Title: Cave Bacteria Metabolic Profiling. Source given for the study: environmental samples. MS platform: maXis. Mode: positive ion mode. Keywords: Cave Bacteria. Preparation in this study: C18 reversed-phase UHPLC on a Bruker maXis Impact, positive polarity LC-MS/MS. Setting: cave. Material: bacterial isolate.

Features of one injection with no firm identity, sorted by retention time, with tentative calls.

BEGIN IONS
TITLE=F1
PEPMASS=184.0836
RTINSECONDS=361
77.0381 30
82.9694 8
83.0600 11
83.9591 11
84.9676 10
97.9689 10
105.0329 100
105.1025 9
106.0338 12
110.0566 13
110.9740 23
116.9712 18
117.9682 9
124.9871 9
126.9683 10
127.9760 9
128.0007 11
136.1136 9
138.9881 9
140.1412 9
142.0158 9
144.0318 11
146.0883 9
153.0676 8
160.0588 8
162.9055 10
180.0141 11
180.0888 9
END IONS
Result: Fragments with one fitting formula: 105.1025 C4H13N2O+. No formula scored well. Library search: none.

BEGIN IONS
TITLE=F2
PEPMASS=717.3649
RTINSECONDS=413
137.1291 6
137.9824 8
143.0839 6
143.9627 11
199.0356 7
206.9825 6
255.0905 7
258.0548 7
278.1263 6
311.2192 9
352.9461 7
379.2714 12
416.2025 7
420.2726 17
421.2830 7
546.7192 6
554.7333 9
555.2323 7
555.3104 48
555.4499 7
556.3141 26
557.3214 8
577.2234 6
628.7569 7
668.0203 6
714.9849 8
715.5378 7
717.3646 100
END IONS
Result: Precursor loses C6H10O5 to 555.3104. No formula scored well. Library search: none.

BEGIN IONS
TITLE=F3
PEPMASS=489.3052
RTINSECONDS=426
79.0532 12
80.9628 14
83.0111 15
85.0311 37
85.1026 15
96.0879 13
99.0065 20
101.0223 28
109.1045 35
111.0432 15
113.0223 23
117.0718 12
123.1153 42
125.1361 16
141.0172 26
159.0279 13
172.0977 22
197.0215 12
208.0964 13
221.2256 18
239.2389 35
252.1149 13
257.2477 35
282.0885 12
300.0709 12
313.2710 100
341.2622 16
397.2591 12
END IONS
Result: Precursor loses C6H8O6 to 313.2710. Fragments with one fitting formula: 85.1026 C6H13+. No formula scored well. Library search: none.

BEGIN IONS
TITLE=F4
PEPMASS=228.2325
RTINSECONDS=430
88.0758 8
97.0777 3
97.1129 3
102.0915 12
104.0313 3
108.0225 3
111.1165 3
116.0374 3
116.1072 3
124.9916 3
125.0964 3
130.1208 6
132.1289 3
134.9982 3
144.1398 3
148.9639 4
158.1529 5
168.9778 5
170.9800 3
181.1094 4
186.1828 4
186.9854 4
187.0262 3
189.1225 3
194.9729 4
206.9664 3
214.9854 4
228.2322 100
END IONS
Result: Best ion formula, uncertain: C14H30NO+.

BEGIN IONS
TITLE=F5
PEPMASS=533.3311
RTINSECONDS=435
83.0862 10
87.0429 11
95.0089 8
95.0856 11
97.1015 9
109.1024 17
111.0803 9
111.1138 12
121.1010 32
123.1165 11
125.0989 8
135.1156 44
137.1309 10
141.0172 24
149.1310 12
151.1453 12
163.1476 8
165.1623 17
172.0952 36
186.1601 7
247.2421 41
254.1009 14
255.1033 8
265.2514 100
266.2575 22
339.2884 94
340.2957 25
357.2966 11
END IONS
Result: Precursor loses C6H8O6 to 357.2966. Best ion formula, uncertain: C27H49O10+. Estimated probability 0.81.
